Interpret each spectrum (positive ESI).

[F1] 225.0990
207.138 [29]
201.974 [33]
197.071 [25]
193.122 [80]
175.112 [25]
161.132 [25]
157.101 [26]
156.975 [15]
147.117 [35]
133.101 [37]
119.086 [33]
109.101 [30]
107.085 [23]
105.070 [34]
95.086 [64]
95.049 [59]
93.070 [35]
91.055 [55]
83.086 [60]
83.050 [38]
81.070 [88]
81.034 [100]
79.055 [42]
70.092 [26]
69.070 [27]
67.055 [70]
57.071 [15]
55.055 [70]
By mass alone: 157.101 C12H13+, 133.101 C10H13+, 119.086 C9H11+, 109.101 C8H13+, 105.070 C8H9+, 95.086 C7H11+, 93.070 C7H9+, 91.055 C7H7+, 83.086 C6H11+, 81.070 C6H9+, 79.055 C6H7+, 69.070 C5H9+, 67.055 C5H7+, 57.071 C4H9+, 55.055 C4H7+. RT 5.1 min.

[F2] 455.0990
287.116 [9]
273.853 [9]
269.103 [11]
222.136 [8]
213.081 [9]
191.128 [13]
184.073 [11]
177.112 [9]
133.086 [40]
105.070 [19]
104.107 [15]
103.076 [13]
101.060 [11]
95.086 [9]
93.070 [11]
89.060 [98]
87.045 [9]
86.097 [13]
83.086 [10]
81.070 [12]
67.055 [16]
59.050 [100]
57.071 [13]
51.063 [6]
By mass alone: 105.070 C8H9+, 104.107 C5H14NO+, 95.086 C7H11+, 93.070 C7H9+, 89.060 C4H9O2+, 87.045 C4H7O2+, 86.097 C5H12N+, 83.086 C6H11+, 81.070 C6H9+, 67.055 C5H7+, 59.050 C3H7O+, 57.071 C4H9+. RT 5.1 min.

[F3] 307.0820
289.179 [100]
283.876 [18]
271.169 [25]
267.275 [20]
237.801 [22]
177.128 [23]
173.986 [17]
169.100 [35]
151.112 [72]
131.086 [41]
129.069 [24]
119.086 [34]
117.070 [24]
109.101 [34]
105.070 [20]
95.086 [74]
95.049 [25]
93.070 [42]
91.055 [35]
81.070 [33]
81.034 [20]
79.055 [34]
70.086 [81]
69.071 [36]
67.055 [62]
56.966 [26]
Ion formula probably C16H11N4O3+. This spectrum alone may not be enough to confirm it. RT 5.1 min.

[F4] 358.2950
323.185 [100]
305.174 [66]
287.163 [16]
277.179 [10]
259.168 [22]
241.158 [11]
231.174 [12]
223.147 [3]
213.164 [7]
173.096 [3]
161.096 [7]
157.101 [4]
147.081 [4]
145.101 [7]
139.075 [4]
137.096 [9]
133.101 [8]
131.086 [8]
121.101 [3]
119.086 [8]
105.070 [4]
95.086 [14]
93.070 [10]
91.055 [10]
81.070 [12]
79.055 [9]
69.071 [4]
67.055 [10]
Ion formula probably C20H40NO4+. A better scan would help confirm this. Much of the strong signal is not assigned to this ion. RT 5.1 min.

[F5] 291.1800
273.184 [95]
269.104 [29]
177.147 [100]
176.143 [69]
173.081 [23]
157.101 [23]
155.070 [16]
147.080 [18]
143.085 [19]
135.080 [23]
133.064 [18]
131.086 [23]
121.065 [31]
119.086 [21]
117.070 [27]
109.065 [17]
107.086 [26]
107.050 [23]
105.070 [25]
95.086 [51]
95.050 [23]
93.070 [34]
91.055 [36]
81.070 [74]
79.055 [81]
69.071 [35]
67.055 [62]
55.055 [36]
C14H27O6+; most likely C14H26O6 as [M+H]+. No structure assigned. A better scan would help confirm this. RT 5.1 min.
Annotated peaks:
- 173.081 C8H13O4+
- 157.101 C12H13+
- 155.070 C8H11O3+
- 147.080 C10H11O+
- 143.085 C11H11+
- 135.080 C9H11O+
- 133.064 C9H9O+
- 131.086 C10H11+
- 121.065 C8H9O+
- 119.086 C9H11+
- 117.070 C9H9+
- 109.065 C7H9O+
- 107.086 C8H11+
- 107.050 C7H7O+
- 105.070 C8H9+
- 95.086 C7H11+
- 95.050 C6H7O+
- 93.070 C7H9+
- 91.055 C7H7+
- 81.070 C6H9+
- 79.055 C6H7+
- 69.071 C5H9+
- 67.055 C5H7+
- 55.055 C4H7+
Structure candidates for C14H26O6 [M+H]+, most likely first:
- 0.42 6-[2-(2-butoxyethoxy)ethoxy]-6-oxohexanoic acid, CCCCOCCOCCOC(=O)CCCCC(=O)O
- 0.58 other

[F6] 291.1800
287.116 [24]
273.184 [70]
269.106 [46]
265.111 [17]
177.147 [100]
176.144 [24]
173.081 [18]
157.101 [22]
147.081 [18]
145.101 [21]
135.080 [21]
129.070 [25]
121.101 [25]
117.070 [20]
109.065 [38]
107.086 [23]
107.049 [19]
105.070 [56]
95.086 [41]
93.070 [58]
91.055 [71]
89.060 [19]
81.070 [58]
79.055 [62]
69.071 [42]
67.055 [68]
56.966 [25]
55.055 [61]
C14H27O6+; most likely C14H26O6 as [M+H]+. No structure assigned. A better scan would help confirm this. RT 5.1 min.
Annotated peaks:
- 173.081 C8H13O4+
- 157.101 C12H13+
- 147.081 C10H11O+
- 145.101 C11H13+
- 135.080 C9H11O+
- 129.070 C10H9+
- 121.101 C9H13+
- 117.070 C9H9+
- 109.065 C7H9O+
- 107.086 C8H11+
- 107.049 C7H7O+
- 105.070 C8H9+
- 95.086 C7H11+
- 93.070 C7H9+
- 91.055 C7H7+
- 89.060 C4H9O2+
- 81.070 C6H9+
- 79.055 C6H7+
- 69.071 C5H9+
- 67.055 C5H7+
- 55.055 C4H7+
Structure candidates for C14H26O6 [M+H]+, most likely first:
- 0.42 6-[2-(2-butoxyethoxy)ethoxy]-6-oxohexanoic acid, CCCCOCCOCCOC(=O)CCCCC(=O)O
- 0.58 other

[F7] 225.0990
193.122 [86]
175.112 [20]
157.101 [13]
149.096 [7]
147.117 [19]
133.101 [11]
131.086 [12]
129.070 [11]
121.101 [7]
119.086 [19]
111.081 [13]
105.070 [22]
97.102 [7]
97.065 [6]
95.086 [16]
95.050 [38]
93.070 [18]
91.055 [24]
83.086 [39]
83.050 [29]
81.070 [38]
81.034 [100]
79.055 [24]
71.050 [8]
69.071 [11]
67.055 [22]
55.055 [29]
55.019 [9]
By mass alone: 133.101 C10H13+, 119.086 C9H11+, 105.070 C8H9+, 95.086 C7H11+, 93.070 C7H9+, 91.055 C7H7+, 83.086 C6H11+, 81.070 C6H9+, 79.055 C6H7+, 69.071 C5H9+, 67.055 C5H7+, 55.055 C4H7+, 55.019 C3H3O+. RT 5.1 min.

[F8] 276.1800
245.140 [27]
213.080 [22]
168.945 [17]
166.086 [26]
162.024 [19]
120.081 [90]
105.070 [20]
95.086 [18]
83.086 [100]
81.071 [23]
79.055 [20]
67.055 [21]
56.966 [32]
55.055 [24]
The ion is C13H26NO5+. A better scan would help confirm this. RT 5.1 min.
Annotated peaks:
- 245.140 C12H21O5+
- 105.070 C8H9+
- 95.086 C7H11+
- 83.086 C6H11+
- 81.071 C6H9+
- 79.055 C6H7+
- 67.055 C5H7+
- 55.055 C4H7+

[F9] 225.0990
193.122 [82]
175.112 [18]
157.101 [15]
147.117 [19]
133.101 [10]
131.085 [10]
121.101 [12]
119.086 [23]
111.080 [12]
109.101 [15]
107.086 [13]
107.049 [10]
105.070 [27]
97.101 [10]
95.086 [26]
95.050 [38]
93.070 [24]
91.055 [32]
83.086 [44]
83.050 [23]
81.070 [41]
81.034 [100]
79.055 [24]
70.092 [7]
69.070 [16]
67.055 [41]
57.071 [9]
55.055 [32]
By mass alone: 119.086 C9H11+, 109.101 C8H13+, 107.086 C8H11+, 105.070 C8H9+, 95.086 C7H11+, 93.070 C7H9+, 91.055 C7H7+, 83.086 C6H11+, 81.070 C6H9+, 79.055 C6H7+, 69.070 C5H9+, 67.055 C5H7+, 57.071 C4H9+, 55.055 C4H7+. RT 5.1 min.

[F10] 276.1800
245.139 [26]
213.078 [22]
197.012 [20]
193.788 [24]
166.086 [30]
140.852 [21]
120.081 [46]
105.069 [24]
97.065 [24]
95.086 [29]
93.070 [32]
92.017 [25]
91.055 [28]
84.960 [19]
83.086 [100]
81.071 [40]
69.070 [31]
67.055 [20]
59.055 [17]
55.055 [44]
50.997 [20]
Ion formula probably C13H26NO5+. RT 5.1 min.
Annotated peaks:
- 245.139 C12H21O5+
- 120.081 C8H10N+
- 105.069 C8H9+
- 97.065 C6H9O+
- 95.086 C7H11+
- 93.070 C7H9+
- 91.055 C7H7+
- 83.086 C6H11+
- 81.071 C6H9+
- 69.070 C5H9+
- 67.055 C5H7+
- 55.055 C4H7+

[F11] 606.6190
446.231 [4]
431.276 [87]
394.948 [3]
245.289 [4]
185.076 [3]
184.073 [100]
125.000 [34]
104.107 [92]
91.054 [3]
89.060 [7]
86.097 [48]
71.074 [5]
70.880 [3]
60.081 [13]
By mass alone: 104.107 C5H14NO+, 89.060 C4H9O2+, 86.097 C5H12N+, 60.081 C3H10N+. RT 5.1 min.

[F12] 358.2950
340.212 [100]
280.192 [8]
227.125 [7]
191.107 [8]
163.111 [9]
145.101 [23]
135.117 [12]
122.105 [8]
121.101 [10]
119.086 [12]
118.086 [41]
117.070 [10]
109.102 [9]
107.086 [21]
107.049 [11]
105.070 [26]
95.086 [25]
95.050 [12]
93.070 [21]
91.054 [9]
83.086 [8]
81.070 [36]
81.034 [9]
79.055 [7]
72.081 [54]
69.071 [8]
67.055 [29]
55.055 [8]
Ion formula probably C20H40NO4+. A better scan would help confirm this. RT 5.1 min.
Annotated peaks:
- 191.107 C12H15O2+
- 163.111 C11H15O+
- 145.101 C11H13+
- 135.117 C10H15+
- 121.101 C9H13+
- 119.086 C9H11+
- 117.070 C9H9+
- 109.102 C8H13+
- 107.086 C8H11+
- 107.049 C7H7O+
- 105.070 C8H9+
- 95.086 C7H11+
- 95.050 C6H7O+
- 93.070 C7H9+
- 91.054 C7H7+
- 83.086 C6H11+
- 81.070 C6H9+
- 81.034 C5H5O+
- 79.055 C6H7+
- 69.071 C5H9+
- 67.055 C5H7+
- 55.055 C4H7+

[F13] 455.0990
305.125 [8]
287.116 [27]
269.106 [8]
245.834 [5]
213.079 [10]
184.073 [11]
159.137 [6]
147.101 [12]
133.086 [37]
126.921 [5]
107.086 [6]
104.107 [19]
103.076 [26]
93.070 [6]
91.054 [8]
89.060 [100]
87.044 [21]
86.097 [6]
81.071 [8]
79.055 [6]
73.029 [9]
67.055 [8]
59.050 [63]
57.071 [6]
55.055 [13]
By mass alone: 107.086 C8H11+, 104.107 C5H14NO+, 93.070 C7H9+, 91.054 C7H7+, 89.060 C4H9O2+, 87.044 C4H7O2+, 86.097 C5H12N+, 81.071 C6H9+, 79.055 C6H7+, 73.029 C3H5O2+, 67.055 C5H7+, 59.050 C3H7O+, 57.071 C4H9+, 55.055 C4H7+. RT 5.1 min.

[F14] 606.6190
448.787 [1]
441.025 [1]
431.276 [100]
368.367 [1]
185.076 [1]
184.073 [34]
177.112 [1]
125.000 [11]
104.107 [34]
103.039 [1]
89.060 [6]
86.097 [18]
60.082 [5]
By mass alone: 104.107 C5H14NO+, 89.060 C4H9O2+, 86.097 C5H12N+, 60.082 C3H10N+. RT 5.1 min.

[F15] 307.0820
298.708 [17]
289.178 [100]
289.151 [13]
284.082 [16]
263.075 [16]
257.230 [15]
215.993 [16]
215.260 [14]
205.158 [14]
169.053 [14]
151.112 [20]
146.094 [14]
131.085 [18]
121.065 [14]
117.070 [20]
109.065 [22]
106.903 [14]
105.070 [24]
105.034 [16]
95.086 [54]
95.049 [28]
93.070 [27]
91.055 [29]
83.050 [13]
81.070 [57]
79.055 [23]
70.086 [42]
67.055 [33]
Ion formula probably C16H11N4O3+. This spectrum alone may not be enough to confirm it. RT 5.1 min.

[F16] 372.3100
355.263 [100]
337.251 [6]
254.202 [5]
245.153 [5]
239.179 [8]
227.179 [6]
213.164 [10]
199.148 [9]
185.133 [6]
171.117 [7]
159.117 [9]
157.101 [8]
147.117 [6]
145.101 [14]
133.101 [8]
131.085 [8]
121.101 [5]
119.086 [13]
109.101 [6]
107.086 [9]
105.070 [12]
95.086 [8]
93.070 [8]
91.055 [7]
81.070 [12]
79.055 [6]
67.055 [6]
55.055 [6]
The ion is C21H42NO4+. A better scan would help confirm this. Much of the strong signal is not assigned to this ion. RT 5.1 min.

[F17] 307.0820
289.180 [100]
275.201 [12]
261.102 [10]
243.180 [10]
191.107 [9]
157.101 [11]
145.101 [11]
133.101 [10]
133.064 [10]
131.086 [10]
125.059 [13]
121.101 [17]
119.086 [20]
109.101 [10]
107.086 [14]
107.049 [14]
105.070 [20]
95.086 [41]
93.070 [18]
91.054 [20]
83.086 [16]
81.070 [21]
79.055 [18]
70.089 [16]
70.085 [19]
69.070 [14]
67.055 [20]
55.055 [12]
Ion formula probably C16H11N4O3+. This spectrum alone may not be enough to confirm it. RT 5.1 min.

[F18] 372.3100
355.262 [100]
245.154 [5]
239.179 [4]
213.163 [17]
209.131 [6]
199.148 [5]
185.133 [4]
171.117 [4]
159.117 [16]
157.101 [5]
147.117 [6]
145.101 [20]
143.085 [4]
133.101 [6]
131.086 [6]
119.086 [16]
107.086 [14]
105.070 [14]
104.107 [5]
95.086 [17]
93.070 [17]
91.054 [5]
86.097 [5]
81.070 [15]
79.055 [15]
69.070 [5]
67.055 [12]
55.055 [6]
The ion is C21H42NO4+. A better scan would help confirm this. RT 5.1 min.
Annotated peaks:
- 199.148 C15H19+
- 185.133 C14H17+
- 171.117 C13H15+
- 159.117 C12H15+
- 157.101 C12H13+
- 147.117 C11H15+
- 145.101 C11H13+
- 143.085 C11H11+
- 133.101 C10H13+
- 131.086 C10H11+
- 119.086 C9H11+
- 107.086 C8H11+
- 105.070 C8H9+
- 95.086 C7H11+
- 93.070 C7H9+
- 91.054 C7H7+
- 81.070 C6H9+
- 79.055 C6H7+
- 69.070 C5H9+
- 67.055 C5H7+
- 55.055 C4H7+
Structure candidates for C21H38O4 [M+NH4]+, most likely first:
- 0.11 Rioprostil, CCCCC(C)(O)CC=CC1C(O)CC(=O)C1CCCCCCCO
- 0.89 other

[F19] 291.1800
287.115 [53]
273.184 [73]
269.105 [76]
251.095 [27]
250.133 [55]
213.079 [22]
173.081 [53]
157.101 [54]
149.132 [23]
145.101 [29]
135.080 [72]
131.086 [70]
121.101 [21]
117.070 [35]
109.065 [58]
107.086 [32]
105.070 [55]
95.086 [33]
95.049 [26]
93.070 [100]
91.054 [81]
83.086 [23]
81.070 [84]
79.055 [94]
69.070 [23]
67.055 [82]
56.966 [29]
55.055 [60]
C14H27O6+; most likely C14H26O6 as [M+H]+. No structure assigned. A better scan would help confirm this. RT 5.1 min.
Annotated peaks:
- 173.081 C8H13O4+
- 157.101 C12H13+
- 149.132 C11H17+
- 145.101 C11H13+
- 135.080 C9H11O+
- 131.086 C10H11+
- 121.101 C9H13+
- 117.070 C9H9+
- 109.065 C7H9O+
- 107.086 C8H11+
- 105.070 C8H9+
- 95.086 C7H11+
- 95.049 C6H7O+
- 93.070 C7H9+
- 91.054 C7H7+
- 83.086 C6H11+
- 81.070 C6H9+
- 79.055 C6H7+
- 69.070 C5H9+
- 67.055 C5H7+
- 55.055 C4H7+
Structure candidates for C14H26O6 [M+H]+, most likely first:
- 0.42 6-[2-(2-butoxyethoxy)ethoxy]-6-oxohexanoic acid, CCCCOCCOCCOC(=O)CCCCC(=O)O
- 0.58 other

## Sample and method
Species: Papio
Instrument: Q Exactive
Preparation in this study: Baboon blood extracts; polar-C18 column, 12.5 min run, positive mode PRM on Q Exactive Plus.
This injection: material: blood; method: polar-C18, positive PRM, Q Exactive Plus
Study: Massive UTEP BB Pos PRM 04192019
